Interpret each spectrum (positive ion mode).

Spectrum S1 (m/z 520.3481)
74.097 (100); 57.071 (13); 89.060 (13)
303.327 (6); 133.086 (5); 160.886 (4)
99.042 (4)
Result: Fragment formulas: 133.086 C6H13O3+, 89.060 C4H9O2+, 57.071 C4H9+. Best ion formula, uncertain: C26H50NO9+. Elutes at 522 s.

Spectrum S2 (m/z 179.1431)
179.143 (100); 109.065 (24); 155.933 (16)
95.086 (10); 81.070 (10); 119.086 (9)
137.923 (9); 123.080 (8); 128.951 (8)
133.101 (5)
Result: Fragments: 109.065 C7H9O+, 95.086 C7H11+. Ion C12H19O+, likely [M+H]+ of C12H18O; structure open. Elutes at 527 s.

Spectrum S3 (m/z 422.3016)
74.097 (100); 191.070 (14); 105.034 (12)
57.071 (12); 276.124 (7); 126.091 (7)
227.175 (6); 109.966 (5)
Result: Candidate ion formulas, none certain: C23H40N3O4+ 0.83. Top candidate: [M+H]+ of C23H39N3O4. Assuming C23H40N3O4+: main product ions: 105.034 C7H5O+, 74.097 C4H12N+. Elutes at 535 s.

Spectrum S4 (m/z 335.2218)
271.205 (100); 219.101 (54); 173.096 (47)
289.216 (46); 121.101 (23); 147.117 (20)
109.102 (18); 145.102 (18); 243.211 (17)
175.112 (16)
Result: Peaks explained: 173.096 C12H13O+, 121.101 C9H13+. Ion C20H31O4+, likely [M+H]+ of C20H30O4; structure open. Elutes at 493 s.

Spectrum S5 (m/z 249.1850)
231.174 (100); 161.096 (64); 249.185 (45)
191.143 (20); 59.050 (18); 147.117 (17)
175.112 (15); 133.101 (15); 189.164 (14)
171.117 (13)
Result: Assigned ions: 231.174 C16H23O+, 191.143 C13H19O+, 175.112 C12H15O+, 161.096 C11H13O+, 147.117 C11H15+, 59.050 C3H7O+. Ion C16H25O2+, likely [M+H]+ of C16H24O2; structure open. Elutes at 503 s.

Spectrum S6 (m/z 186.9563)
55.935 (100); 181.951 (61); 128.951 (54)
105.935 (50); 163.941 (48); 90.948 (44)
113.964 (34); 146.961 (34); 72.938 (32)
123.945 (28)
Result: Reads as inorganic or metal-containing ion. Elutes at 532 s.

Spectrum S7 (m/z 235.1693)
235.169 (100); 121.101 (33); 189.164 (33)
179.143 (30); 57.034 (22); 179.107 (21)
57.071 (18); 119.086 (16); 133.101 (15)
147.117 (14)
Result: Main product ions: 189.164 C14H21+, 179.143 C12H19O+, 121.101 C9H13+, 57.034 C3H5O+. Ion C15H23O2+, likely [M+H]+ of C15H22O2; structure open. Elutes at 530 s.

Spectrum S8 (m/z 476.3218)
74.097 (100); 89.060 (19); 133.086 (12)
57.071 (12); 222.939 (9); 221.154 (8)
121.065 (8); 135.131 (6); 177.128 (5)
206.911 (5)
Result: Candidate ion formulas, none certain: C24H46NO8+ 0.70. Assuming C24H46NO8+: fragments: 221.154 C14H21O2+, 177.128 C12H17O+, 133.086 C6H13O3+, 121.065 C8H9O+, 89.060 C4H9O2+, 57.071 C4H9+. Elutes at 520 s.

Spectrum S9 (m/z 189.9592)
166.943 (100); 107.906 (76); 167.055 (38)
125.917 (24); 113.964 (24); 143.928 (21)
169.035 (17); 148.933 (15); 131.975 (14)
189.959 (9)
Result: Reads as inorganic or metal-containing ion. Elutes at 521 s.

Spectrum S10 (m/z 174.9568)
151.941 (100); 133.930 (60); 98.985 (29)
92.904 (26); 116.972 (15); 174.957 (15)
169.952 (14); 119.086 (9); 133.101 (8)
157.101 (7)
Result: Reads as inorganic or metal-containing ion. Elutes at 536 s.

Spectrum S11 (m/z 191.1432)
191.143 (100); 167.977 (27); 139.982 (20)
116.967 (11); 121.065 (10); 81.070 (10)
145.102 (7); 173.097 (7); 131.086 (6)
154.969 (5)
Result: Assigned ions: 145.102 C11H13+, 131.086 C10H11+, 121.065 C8H9O+, 81.070 C6H9+. The ion is C13H19O+. Elutes at 508 s.

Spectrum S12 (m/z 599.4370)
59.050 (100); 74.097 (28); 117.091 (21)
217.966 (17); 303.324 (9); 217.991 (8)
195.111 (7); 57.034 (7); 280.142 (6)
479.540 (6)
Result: [M+H]+ of C30H62O11; a weak lead is PPG (10), CC(O)COC(C)COC(C)COC(C)COC(C)COC(C)COC(C)COC(C)COC(C)COC(C)CO or something close to it. This ion alone may not settle the call. Elutes at 498 s.

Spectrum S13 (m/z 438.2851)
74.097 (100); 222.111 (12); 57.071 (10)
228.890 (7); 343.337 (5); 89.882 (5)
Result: Best ion formula, uncertain: C24H40NO6+. This scan alone may not settle the call. Elutes at 528 s.

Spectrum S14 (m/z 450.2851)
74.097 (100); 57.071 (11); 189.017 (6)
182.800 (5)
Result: Main product ions: 74.097 C4H12N+, 57.071 C4H9+. Best ion formula, uncertain: C25H40NO6+. Elutes at 526 s.

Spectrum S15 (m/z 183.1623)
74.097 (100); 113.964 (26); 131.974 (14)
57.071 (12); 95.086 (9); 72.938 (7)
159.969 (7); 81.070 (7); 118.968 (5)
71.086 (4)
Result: By mass alone: 74.097 C4H12N+. Elutes at 526 s.

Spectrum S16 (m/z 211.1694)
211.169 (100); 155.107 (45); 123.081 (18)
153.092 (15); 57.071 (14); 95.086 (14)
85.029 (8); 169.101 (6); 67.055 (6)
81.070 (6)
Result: Main product ions: 155.107 C9H15O2+, 153.092 C9H13O2+, 123.081 C8H11O+, 95.086 C7H11+, 85.029 C4H5O2+, 57.071 C4H9+. Ion C13H23O2+, likely [M+H]+ of C13H22O2; structure open. Elutes at 520 s.

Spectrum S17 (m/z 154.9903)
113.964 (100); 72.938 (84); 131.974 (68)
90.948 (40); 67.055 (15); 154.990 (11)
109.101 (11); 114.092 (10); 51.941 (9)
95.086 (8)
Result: Reads as inorganic or metal-containing ion. Elutes at 527 s.

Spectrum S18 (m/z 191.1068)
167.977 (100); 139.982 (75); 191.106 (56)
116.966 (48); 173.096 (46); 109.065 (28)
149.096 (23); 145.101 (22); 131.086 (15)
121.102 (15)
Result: Fragments: 173.096 C12H13O+, 149.096 C10H13O+, 145.101 C11H13+, 109.065 C7H9O+. The ion is C12H15O2+. Elutes at 520 s.

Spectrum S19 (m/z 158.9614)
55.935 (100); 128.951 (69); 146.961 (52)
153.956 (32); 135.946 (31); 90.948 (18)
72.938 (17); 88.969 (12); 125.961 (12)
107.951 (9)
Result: Reads as inorganic or metal-containing ion. Elutes at 504 s.

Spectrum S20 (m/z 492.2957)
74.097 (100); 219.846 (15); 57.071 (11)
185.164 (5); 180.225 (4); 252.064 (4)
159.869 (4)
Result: Candidate ion formulas, none certain: C27H42NO7+ 0.24. By mass alone: 74.097 C4H12N+. Elutes at 506 s.

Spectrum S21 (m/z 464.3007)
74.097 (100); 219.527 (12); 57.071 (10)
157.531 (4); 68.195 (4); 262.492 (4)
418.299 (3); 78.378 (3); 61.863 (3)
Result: Fragment formulas: 74.097 C4H12N+, 57.071 C4H9+. Best ion formula, uncertain: C26H42NO6+. Elutes at 498 s.

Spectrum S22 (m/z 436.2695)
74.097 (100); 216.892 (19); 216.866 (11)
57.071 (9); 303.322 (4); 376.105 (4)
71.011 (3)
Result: Best ion formula, uncertain: C24H38NO6+. This scan alone may not settle the call. Elutes at 496 s.

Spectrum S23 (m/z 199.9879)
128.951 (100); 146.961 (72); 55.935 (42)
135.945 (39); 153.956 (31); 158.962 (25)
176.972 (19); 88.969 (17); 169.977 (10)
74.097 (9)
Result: Reads as inorganic or metal-containing ion. Elutes at 527 s.

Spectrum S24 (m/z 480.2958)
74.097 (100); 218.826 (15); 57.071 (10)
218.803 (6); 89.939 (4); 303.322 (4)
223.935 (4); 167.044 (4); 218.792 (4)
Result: Candidate ion formulas, none certain: C26H42NO7+ 0.31. By mass alone: 74.097 C4H12N+, 57.071 C4H9+. Elutes at 518 s.

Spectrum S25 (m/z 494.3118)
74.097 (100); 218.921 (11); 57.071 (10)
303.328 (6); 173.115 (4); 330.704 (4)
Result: Best ion formula, uncertain: C27H44NO7+. This ion alone may not settle the call. Elutes at 501 s.

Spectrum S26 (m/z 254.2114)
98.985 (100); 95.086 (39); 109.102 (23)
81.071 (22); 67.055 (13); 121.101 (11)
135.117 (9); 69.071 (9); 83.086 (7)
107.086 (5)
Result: Main product ions: 109.102 C8H13+, 95.086 C7H11+, 81.071 C6H9+, 67.055 C5H7+. The ion is C15H28NO2+. Elutes at 522 s.

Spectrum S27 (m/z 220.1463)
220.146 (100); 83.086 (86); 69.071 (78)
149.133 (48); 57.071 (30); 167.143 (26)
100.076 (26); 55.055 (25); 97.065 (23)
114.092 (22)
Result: [M+H]+ of C11H22ClNO; a weak lead is 11-chloroundecanamide, NC(=O)CCCCCCCCCCCl or something close to it. This scan alone may not settle the call. Elutes at 525 s.
Chance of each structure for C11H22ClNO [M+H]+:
- 0.51 11-chloroundecanamide, NC(=O)CCCCCCCCCCCl
- 0.49 something else

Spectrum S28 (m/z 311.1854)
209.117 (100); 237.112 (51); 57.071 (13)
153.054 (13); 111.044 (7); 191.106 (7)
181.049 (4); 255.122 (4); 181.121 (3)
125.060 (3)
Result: Peaks explained: 209.117 C12H17O3+, 153.054 C8H9O3+, 111.044 C6H7O2+, 57.071 C4H9+. Ion C17H27O5+, likely [M+H]+ of C17H26O5; structure open. Elutes at 514 s.

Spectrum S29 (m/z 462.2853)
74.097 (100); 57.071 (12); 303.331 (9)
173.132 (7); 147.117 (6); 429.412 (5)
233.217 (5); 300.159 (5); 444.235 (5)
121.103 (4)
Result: Best ion formula, uncertain: C26H40NO6+. This scan alone may not settle the call. Elutes at 498 s.

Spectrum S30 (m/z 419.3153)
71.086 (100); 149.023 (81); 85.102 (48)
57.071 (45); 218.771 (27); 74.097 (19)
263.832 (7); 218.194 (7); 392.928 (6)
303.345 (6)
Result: Ion C26H43O4+, likely [M+H]+ of C26H42O4; structure open. Elutes at 524 s.
Chance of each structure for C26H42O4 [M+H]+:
- 0.30 Diisononyl phthalate, CC(C)CCCCCCOC(=O)c1ccccc1C(=O)OCCCCCCC(C)C
- 0.05 Bis(3,5,5-trimethylhexyl) phthalate, CC(CCOC(=O)c1ccccc1C(=O)OCCC(C)CC(C)(C)C)CC(C)(C)C
- 0.03 bis(2,4-dimethylheptyl) benzene-1,2-dicarboxylate, CCCC(C)CC(C)COC(=O)c1ccccc1C(=O)OCC(C)CC(C)CCC
- 0.62 something else

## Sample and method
Source given for the study: environmental samples
Acquired on: Q Exactive HF
Preparation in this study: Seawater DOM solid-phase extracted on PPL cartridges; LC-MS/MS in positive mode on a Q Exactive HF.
Sample metadata: setting: incubation experiment E2; method: LC-MS/MS positive mode, Q Exactive HF; material: seawater dissolved organic matter; extract: PPL solid-phase extraction
Data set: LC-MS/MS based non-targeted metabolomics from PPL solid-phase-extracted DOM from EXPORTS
